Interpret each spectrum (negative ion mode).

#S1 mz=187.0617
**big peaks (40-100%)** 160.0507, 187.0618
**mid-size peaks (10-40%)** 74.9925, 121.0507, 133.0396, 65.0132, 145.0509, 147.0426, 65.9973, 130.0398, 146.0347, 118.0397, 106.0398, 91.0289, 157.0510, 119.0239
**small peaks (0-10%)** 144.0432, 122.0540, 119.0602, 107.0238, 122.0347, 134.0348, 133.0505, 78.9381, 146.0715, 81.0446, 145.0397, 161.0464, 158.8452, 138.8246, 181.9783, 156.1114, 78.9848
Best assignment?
Losses from the precursor: HCN to 160.0507, CH2O to 157.0510, C2H2O to 145.0509. Observed at 1217 s. CE 35.

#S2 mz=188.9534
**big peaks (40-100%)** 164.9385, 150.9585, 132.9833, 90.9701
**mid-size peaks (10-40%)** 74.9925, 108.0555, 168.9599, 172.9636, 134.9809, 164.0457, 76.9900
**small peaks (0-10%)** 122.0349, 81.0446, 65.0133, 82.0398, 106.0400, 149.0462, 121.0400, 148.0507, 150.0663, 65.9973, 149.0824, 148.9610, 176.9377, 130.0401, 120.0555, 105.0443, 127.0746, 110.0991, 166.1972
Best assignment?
Unassigned. The spectrum may be mixed. Observed at 1193 s. CE 35.

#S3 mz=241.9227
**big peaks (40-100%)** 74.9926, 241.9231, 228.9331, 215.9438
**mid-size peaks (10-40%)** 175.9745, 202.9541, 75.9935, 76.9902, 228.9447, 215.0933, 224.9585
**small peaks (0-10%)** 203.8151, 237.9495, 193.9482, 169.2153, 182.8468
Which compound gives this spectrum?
Likely inorganic or metal-containing ion. Observed at 1196 s. CE 35.

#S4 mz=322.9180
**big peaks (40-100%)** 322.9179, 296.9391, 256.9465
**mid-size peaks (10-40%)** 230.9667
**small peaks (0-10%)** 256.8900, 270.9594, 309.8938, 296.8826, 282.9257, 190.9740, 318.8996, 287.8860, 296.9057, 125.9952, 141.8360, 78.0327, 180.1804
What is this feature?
Likely inorganic or metal-containing ion. Observed at 1180 s. CE 35.

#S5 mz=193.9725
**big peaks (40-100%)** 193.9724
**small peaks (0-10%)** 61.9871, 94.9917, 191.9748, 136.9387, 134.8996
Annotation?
Likely inorganic or metal-containing ion. Observed at 1232 s. CE 35.

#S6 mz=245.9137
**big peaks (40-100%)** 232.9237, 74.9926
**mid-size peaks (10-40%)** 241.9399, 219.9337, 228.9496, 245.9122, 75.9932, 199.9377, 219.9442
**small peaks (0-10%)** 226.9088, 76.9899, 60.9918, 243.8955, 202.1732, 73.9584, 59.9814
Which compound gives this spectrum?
Likely inorganic or metal-containing ion. Observed at 1171 s. CE 35.

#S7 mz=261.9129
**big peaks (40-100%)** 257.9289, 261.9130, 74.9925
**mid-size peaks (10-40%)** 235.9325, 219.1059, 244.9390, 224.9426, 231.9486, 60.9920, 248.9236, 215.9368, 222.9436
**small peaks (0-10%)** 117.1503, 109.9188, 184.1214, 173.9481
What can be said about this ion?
Likely inorganic or metal-containing ion. Observed at 1257 s. CE 35.

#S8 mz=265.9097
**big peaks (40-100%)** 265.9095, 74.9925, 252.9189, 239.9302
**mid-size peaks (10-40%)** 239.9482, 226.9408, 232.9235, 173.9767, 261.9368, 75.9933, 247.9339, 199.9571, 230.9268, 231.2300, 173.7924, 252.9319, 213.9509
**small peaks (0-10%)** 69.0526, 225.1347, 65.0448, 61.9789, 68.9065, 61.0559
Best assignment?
Likely inorganic or metal-containing ion. Observed at 1205 s. CE 35.

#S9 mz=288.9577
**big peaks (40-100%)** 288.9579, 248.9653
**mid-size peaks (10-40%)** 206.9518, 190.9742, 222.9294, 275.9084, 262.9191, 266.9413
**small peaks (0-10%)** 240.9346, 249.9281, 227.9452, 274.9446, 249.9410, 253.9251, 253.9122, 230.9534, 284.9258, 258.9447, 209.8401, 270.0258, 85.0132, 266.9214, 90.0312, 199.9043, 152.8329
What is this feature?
Likely inorganic or metal-containing ion. Observed at 1233 s. CE 35.

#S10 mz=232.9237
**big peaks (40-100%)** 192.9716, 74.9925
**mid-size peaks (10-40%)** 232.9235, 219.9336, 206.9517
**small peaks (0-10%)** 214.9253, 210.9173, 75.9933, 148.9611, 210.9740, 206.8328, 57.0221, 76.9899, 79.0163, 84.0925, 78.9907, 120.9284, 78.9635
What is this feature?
Likely inorganic or metal-containing ion. Observed at 1200 s. CE 35.

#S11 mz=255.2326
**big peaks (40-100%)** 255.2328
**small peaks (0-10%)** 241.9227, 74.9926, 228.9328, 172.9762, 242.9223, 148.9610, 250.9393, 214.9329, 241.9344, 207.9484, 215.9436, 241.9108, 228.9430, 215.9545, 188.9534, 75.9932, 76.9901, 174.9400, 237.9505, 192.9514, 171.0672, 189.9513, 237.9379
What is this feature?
Best ion formula, uncertain: C16H31O2-. Observed at 1213 s. CE 35.

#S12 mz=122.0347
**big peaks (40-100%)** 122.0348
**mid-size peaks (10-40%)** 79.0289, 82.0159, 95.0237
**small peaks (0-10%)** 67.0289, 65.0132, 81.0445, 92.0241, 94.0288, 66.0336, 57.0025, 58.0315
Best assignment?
Losses from the precursor: HCN to 95.0237, CH2O to 92.0241, HNCO to 79.0289. Observed at 1190 s. CE 35.

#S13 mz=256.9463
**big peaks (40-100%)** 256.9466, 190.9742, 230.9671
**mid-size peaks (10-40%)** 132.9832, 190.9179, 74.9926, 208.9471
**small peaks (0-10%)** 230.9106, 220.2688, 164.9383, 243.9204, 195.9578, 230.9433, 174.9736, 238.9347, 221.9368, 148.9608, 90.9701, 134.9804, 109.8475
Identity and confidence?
Likely inorganic or metal-containing ion. Observed at 1243 s. CE 35.

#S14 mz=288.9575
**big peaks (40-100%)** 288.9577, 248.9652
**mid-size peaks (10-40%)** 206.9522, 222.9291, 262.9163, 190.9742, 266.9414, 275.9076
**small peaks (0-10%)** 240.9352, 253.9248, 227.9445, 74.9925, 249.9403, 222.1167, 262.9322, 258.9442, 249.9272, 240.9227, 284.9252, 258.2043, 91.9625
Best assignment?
Likely inorganic or metal-containing ion. Observed at 1189 s. CE 35.

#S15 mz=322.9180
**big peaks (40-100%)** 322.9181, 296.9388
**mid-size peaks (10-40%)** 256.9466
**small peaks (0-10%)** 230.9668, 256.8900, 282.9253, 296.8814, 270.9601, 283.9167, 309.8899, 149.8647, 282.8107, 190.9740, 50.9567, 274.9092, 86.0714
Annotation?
Likely inorganic or metal-containing ion. Observed at 1244 s. CE 35.

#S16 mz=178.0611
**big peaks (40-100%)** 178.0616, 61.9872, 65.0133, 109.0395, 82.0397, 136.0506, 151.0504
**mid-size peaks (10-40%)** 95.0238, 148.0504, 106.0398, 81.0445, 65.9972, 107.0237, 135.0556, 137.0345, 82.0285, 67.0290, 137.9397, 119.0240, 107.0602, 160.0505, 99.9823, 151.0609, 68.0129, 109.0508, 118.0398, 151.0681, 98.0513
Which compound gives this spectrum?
Best ion formula, uncertain: C8H8N3O2-. This scan alone may not settle the call. Observed at 1174 s. CE 35.

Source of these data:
Mass spectrometer: Q Exactive
Preparation in this study: Particulate cells on PVDF filters extracted by mechanical and chemical disruption; ZIC-pHILIC column, polarity switching, Q Exactive HF-X Orbitrap, DDA, 60,000 resolution, m/z 60-900.
Sample metadata: setting: Puget Sound seawater, 8 m depth, summer; material: marine particulate matter on filter; latitude and longitude as deposited: 48.15 N, 123.01 W; time: 0 hours; method: HILIC negative mode DDA; treatment: unamended control (no labelled homarine)
Data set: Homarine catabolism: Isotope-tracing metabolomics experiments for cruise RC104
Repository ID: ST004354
